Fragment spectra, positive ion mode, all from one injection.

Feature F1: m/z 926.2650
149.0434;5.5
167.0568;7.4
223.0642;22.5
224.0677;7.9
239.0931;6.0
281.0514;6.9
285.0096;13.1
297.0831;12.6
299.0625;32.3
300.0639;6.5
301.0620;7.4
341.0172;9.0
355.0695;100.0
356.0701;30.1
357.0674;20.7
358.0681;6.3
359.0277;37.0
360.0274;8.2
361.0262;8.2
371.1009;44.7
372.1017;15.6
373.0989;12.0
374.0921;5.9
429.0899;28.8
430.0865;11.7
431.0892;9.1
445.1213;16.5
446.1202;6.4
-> Likely siloxane background ion. Retention 11.4 min.

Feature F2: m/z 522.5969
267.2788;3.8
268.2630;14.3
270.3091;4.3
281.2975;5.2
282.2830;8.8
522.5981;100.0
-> Ion formula probably C36H76N+. Retention 11.6 min.

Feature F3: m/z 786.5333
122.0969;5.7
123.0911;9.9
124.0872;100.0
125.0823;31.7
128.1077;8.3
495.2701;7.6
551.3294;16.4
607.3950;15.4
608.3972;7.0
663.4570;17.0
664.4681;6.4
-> Fragments with one fitting formula: 128.1077 C7H14NO+, 122.0969 C8H12N+. Retention 11.8 min.

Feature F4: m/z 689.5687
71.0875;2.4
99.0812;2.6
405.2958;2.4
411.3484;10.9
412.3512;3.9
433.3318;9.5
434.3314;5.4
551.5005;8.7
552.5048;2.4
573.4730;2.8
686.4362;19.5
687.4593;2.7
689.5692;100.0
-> Ion formula C41H78NaO6+; adduct and structure open. A better scan would help confirm this. Retention 12.0 min.

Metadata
Acquired on: maXis
Method: C18 UHPLC, positive mode, maXis Impact
Run type: blank
Title: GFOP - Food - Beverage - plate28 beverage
